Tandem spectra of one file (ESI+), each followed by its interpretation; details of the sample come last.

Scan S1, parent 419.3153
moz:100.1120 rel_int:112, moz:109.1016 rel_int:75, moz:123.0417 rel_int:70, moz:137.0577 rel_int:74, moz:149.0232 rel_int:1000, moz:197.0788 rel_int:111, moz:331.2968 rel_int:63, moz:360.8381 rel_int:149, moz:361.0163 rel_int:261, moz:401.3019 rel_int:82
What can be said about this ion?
[M+H]+ of C26H42O4; a weak lead is Diisononyl phthalate, CC(C)CCCCCCOC(=O)c1ccccc1C(=O)OCCCCCCC(C)C or something close to it. Confidence 0.56. RT 88.0 min.
Possible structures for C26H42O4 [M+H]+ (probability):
  Diisononyl phthalate, CC(C)CCCCCCOC(=O)c1ccccc1C(=O)OCCCCCCC(C)C 50%
  not listed 50%
Peak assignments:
  109.1016: C8H13+
  149.0232: C8H5O3+

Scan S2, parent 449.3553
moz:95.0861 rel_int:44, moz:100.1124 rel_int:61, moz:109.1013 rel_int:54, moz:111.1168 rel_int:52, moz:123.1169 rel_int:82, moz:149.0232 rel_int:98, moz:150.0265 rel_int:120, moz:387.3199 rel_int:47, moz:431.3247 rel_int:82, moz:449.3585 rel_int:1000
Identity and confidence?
Fragments with one fitting formula: 123.1169 C9H15+, 111.1168 C8H15+, 109.1013 C8H13+, 100.1124 C6H14N+, 95.0861 C7H11+. RT 88.1 min.

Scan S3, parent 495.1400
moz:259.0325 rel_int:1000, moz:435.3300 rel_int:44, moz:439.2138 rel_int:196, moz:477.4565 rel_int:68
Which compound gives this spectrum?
Tentative formulas, best first: C25H23N2O9+ (41% of fragment height). RT 88.1 min.

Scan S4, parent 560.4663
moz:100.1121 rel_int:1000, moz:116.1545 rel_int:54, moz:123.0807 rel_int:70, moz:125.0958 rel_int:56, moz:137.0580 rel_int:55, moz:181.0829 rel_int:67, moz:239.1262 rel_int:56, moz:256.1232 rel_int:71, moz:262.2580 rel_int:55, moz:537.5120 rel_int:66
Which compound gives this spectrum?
Ion formula probably C35H62NO4+. This scan alone may not settle the call. Confidence 0.81. RT 88.1 min.
Peak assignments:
  100.1121: C6H14N+
  123.0807: C8H11O+
  125.0958: C8H13O+

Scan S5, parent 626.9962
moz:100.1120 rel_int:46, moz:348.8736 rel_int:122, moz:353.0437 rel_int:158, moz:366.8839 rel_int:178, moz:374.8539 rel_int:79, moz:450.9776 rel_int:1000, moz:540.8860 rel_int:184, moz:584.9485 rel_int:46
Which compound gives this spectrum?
Reads as inorganic or metal-containing ion. Confidence 0.80. RT 88.5 min.

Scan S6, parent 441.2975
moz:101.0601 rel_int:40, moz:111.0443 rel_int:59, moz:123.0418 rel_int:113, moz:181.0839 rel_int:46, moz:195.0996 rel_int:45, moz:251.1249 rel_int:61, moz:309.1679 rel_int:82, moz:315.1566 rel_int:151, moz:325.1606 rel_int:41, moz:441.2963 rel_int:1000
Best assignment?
Ion formula probably C26H42NaO4+. Class: Benzene and substituted derivatives. Confidence 0.66. RT 88.6 min.
Possible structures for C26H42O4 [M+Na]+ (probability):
  Diisononyl phthalate, CC(C)CCCCCCOC(=O)c1ccccc1C(=O)OCCCCCCC(C)C 38%
  not listed 62%
Peak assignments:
  101.0601: C5H9O2+
  111.0443: C6H7O2+
  123.0418: C5H8NaO2+
  181.0839: C8H14NaO3+
  195.0996: C9H16NaO3+
  251.1249: C12H20NaO4+
  315.1566: C17H24NaO4+
  441.2963: C26H42NaO4+ (precursor)

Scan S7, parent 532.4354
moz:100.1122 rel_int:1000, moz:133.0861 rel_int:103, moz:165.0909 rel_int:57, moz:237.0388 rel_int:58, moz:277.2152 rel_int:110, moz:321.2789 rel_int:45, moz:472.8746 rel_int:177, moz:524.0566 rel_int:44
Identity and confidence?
Ion formula probably C33H58NO4+. This scan alone may not settle the call. Confidence 0.74. RT 88.6 min.
Peak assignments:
  100.1122: C6H14N+
  165.0909: C10H13O2+
  277.2152: C18H29O2+
  321.2789: C21H37O2+

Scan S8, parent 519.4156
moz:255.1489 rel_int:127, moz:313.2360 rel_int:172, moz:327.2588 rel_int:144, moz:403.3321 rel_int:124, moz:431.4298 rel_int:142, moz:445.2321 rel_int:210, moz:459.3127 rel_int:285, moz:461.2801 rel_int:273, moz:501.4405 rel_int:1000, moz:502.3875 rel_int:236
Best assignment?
Ion formula probably C31H55N2O4+. This scan alone may not settle the call. RT 88.7 min.

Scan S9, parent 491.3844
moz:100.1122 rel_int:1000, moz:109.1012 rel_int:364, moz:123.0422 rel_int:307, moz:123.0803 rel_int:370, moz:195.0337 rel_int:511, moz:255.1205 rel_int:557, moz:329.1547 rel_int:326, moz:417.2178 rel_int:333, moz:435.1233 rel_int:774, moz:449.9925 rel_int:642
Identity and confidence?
Fragments with one fitting formula: 123.0803 C8H11O+, 109.1012 C8H13+, 100.1122 C6H14N+. RT 88.7 min.

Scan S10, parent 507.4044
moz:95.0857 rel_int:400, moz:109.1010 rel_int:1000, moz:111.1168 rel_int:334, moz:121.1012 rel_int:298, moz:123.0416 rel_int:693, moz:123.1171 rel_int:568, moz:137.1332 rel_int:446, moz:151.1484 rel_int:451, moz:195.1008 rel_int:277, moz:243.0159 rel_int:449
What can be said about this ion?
Ion formula probably C31H55O5+. Confidence 0.55. RT 88.8 min.
Peak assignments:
  95.0857: C7H11+
  109.1010: C8H13+
  111.1168: C8H15+
  121.1012: C9H13+
  123.1171: C9H15+
  137.1332: C10H17+
  151.1484: C11H19+
  195.1008: C11H15O3+

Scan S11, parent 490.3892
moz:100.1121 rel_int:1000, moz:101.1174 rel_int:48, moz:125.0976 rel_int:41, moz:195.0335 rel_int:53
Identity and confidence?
Ion formula probably C30H52NO4+. This scan alone may not settle the call. Confidence 0.71. RT 88.8 min.
Possible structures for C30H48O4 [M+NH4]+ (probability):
  Pomolic acid, CC1CCC2(C(=O)O)CCC3(C)C(=CCC4C5(C)CCC(O)C(C)(C)C5CCC43C)C2C1(C)O 7%
  Echinocystic acid, CC1(C)CCC2(C(=O)O)C(O)CC3(C)C(=CCC4C5(C)CCC(O)C(C)(C)C5CCC43C)C2C1 3%
  not listed 90%
Peak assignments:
  100.1121: C6H14N+

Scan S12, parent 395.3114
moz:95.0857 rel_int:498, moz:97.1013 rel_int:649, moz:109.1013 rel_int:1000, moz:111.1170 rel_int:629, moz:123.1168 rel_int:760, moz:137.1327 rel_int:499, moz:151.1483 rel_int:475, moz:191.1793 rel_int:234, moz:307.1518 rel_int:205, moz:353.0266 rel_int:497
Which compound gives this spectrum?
Fragments with one fitting formula: 151.1483 C11H19+, 137.1327 C10H17+, 123.1168 C9H15+, 111.1170 C8H15+, 109.1013 C8H13+, 97.1013 C7H13+, 95.0857 C7H11+. RT 88.9 min.

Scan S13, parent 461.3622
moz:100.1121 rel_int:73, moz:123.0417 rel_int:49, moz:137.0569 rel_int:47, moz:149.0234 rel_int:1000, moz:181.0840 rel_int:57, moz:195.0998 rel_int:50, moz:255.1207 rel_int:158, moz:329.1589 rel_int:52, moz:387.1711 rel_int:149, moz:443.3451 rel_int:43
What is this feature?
C29H49O4+; most likely C29H48O4 as [M+H]+. No structure assigned. Class: Benzene and substituted derivatives. This scan alone may not settle the call. Confidence 0.86. RT 89.0 min.
Possible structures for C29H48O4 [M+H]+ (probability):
  1-O-decyl 2-O-undecyl benzene-1,2-dicarboxylate, CCCCCCCCCCCOC(=O)c1ccccc1C(=O)OCCCCCCCCCC 13%
  2-henicosoxycarbonylbenzoic acid, CCCCCCCCCCCCCCCCCCCCCOC(=O)c1ccccc1C(=O)O 8%
  not listed 79%
Peak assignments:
  149.0234: C8H5O3+

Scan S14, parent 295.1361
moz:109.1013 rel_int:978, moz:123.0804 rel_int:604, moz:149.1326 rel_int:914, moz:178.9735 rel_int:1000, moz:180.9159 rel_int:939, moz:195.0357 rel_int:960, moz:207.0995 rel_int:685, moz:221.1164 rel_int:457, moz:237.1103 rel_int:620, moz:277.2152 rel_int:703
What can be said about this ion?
Fragments with one fitting formula: 149.1326 C11H17+, 123.0804 C8H11O+, 109.1013 C8H13+. RT 89.0 min.

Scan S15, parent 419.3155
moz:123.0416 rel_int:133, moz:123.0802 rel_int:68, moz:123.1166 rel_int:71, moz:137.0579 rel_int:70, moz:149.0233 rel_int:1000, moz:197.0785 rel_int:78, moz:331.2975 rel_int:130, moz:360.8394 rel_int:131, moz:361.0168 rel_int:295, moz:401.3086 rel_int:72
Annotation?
[M+H]+ of C26H42O4; a weak lead is Diisononyl phthalate, CC(C)CCCCCCOC(=O)c1ccccc1C(=O)OCCCCCCC(C)C or something close to it. Confidence 0.55. RT 89.0 min.
Possible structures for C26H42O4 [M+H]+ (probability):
  Diisononyl phthalate, CC(C)CCCCCCOC(=O)c1ccccc1C(=O)OCCCCCCC(C)C 49%
  not listed 51%
Peak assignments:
  123.0802: C8H11O+
  123.1166: C9H15+
  149.0233: C8H5O3+

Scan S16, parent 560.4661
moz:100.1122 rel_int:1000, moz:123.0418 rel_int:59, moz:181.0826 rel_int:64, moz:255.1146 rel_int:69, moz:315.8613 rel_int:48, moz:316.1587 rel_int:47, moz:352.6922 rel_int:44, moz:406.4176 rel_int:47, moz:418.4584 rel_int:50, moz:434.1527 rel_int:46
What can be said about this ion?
Ion formula probably C35H62NO4+. This scan alone may not settle the call. Confidence 0.76. RT 89.2 min.
Peak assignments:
  100.1122: C6H14N+

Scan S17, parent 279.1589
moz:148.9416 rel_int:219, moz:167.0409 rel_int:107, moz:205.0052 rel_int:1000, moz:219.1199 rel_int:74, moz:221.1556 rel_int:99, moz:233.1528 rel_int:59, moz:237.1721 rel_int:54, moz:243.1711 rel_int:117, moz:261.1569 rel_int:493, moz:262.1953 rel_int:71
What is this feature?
Ion formula C16H23O4+; adduct and structure open. This scan alone may not settle the call. Much of the strong signal is not assigned to this ion. RT 89.4 min.

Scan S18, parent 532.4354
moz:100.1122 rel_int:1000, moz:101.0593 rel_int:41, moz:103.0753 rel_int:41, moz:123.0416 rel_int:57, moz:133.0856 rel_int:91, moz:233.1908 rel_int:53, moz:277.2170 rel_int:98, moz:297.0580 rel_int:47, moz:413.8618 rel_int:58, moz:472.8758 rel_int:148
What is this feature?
Ion formula probably C33H58NO4+. This scan alone may not settle the call. Confidence 0.77. RT 89.6 min.
Peak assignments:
  100.1122: C6H14N+
  101.0593: C5H9O2+
  103.0753: C5H11O2+
  233.1908: C16H25O+
  277.2170: C18H29O2+

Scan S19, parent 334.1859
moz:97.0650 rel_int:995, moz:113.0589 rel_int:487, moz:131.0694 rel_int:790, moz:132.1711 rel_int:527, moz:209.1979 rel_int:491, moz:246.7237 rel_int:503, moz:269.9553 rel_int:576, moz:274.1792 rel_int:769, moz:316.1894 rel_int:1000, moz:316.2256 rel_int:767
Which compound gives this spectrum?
Ion formula probably C15H28NO7+. The call may need more than this one scan. RT 89.7 min.

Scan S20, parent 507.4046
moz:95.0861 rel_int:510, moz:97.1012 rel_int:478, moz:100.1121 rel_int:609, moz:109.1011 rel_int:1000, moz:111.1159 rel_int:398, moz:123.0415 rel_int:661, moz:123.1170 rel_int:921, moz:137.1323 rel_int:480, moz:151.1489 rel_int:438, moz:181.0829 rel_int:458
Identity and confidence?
Ion formula probably C31H55O5+. RT 89.8 min.

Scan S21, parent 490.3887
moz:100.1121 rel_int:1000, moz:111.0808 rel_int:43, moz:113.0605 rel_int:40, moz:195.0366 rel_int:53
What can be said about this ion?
Ion formula probably C30H52NO4+. This scan alone may not settle the call. Confidence 0.88. RT 89.8 min.
Peak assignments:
  100.1121: C6H14N+
  111.0808: C7H11O+
  113.0605: C6H9O2+

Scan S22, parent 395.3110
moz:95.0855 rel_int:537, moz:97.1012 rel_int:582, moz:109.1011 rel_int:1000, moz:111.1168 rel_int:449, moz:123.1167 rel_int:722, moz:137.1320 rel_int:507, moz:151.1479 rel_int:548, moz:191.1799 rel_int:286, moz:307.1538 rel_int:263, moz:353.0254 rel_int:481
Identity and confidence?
Fragments with one fitting formula: 151.1479 C11H19+, 137.1320 C10H17+, 123.1167 C9H15+, 111.1168 C8H15+, 109.1011 C8H13+, 97.1012 C7H13+, 95.0855 C7H11+. RT 89.9 min.

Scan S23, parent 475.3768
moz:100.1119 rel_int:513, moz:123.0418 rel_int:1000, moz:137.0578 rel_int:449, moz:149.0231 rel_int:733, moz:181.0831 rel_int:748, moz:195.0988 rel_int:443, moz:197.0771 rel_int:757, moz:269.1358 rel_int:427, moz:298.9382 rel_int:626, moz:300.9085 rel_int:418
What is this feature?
Ion formula probably C30H51O4+. This ion alone may not settle the call. RT 90.0 min.

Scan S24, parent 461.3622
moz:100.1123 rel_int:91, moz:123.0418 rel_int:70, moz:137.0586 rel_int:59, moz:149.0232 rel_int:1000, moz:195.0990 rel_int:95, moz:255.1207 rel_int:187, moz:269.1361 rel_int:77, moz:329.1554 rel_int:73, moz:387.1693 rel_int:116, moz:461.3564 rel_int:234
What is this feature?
C29H49O4+; most likely C29H48O4 as [M+H]+. No structure assigned. Class: Benzene and substituted derivatives. This scan alone may not settle the call. Confidence 0.75. RT 90.0 min.
Possible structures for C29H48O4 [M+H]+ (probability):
  1-O-decyl 2-O-undecyl benzene-1,2-dicarboxylate, CCCCCCCCCCCOC(=O)c1ccccc1C(=O)OCCCCCCCCCC 15%
  2-henicosoxycarbonylbenzoic acid, CCCCCCCCCCCCCCCCCCCCCOC(=O)c1ccccc1C(=O)O 5%
  not listed 80%
Peak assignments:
  149.0232: C8H5O3+

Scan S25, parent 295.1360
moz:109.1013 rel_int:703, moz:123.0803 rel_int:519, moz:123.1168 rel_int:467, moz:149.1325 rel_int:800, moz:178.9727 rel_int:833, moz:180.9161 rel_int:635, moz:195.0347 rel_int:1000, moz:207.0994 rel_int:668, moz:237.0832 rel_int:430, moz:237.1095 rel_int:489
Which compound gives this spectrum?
Fragments with one fitting formula: 149.1325 C11H17+, 123.1168 C9H15+, 123.0803 C8H11O+, 109.1013 C8H13+. RT 90.0 min.

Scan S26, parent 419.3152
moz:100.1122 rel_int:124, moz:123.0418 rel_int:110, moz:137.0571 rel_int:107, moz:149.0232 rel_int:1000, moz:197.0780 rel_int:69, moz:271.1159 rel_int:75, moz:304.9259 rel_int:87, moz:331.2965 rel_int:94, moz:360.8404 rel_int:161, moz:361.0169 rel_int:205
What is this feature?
[M+H]+ of C26H42O4; a weak lead is Diisononyl phthalate, CC(C)CCCCCCOC(=O)c1ccccc1C(=O)OCCCCCCC(C)C or something close to it. Confidence 0.55. RT 90.1 min.
Possible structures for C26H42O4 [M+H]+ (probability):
  Diisononyl phthalate, CC(C)CCCCCCOC(=O)c1ccccc1C(=O)OCCCCCCC(C)C 49%
  not listed 51%
Peak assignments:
  149.0232: C8H5O3+

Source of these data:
Species: Mus musculus
MS platform: LTQ Orbitrap Velos Pro
Study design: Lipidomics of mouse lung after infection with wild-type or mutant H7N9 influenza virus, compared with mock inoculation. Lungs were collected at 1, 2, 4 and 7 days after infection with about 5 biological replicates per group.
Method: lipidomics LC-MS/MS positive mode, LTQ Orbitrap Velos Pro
Time: 2 days
Material: lung
Project: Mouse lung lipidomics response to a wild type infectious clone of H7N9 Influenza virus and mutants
